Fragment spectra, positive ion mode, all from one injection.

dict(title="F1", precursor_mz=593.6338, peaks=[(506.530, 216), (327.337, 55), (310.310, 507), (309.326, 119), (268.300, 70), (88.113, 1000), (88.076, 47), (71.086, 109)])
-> Tentative composition C39H81N2O+. Confidence 0.66. Energy setting: 30.
Assigned peaks: 71.086 = C5H11+; 88.076 = C4H10NO+; 88.113 = C5H14N+; 506.530 = C34H68NO+ (C5H13N lost)

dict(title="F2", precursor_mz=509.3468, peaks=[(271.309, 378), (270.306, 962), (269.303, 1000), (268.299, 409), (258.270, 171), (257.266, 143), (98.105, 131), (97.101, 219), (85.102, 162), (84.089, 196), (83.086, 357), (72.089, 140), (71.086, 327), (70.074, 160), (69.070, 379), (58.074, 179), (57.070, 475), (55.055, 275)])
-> By mass alone: 97.101 C7H13+, 85.102 C6H13+, 83.086 C6H11+, 71.086 C5H11+, 69.070 C5H9+, 57.070 C4H9+, 55.055 C4H7+. Energy setting: 30.

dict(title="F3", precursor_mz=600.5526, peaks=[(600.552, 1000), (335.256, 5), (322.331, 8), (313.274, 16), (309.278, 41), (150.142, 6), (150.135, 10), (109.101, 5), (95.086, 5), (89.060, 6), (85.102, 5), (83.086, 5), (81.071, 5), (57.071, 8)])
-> By mass alone: 109.101 C8H13+, 95.086 C7H11+, 89.060 C4H9O2+, 85.102 C6H13+, 83.086 C6H11+, 81.071 C6H9+, 57.071 C4H9+. Energy setting: 30.

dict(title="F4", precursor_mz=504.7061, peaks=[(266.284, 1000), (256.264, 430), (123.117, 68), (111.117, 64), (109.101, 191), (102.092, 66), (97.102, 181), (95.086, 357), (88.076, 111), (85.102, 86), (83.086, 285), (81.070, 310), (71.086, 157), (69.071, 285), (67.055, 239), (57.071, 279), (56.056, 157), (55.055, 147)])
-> By mass alone: 123.117 C9H15+, 111.117 C8H15+, 109.101 C8H13+, 102.092 C5H12NO+, 97.102 C7H13+, 95.086 C7H11+, 88.076 C4H10NO+, 85.102 C6H13+, 83.086 C6H11+, 81.070 C6H9+, 71.086 C5H11+, 69.071 C5H9+, 67.055 C5H7+, 57.071 C4H9+, 55.055 C4H7+. Energy setting: 30.

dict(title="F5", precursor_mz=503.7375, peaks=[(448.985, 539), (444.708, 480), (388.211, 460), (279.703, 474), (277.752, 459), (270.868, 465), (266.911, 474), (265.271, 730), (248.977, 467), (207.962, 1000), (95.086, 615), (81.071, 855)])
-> Likely inorganic or metal-containing ion. Confidence 0.65. Energy setting: 30.

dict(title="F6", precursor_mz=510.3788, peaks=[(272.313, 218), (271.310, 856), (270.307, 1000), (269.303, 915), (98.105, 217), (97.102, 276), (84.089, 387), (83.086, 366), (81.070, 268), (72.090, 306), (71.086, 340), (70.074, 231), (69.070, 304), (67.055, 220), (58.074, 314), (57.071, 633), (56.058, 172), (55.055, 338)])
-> By mass alone: 97.102 C7H13+, 83.086 C6H11+, 81.070 C6H9+, 71.086 C5H11+, 69.070 C5H9+, 67.055 C5H7+, 57.071 C4H9+, 55.055 C4H7+. Energy setting: 30.

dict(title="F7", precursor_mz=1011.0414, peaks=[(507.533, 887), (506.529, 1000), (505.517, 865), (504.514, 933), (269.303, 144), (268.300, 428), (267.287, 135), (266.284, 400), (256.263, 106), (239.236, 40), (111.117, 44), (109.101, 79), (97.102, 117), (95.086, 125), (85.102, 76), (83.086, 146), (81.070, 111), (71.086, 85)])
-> By mass alone: 109.101 C8H13+, 97.102 C7H13+, 95.086 C7H11+, 85.102 C6H13+, 83.086 C6H11+, 81.070 C6H9+, 71.086 C5H11+. Energy setting: 30.

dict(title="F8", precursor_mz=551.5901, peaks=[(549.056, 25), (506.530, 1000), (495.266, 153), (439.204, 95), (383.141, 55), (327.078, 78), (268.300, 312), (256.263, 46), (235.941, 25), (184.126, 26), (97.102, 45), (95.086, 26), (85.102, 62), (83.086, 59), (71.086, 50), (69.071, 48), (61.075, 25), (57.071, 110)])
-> By mass alone: 85.102 C6H13+, 83.086 C6H11+, 71.086 C5H11+. Energy setting: 30.
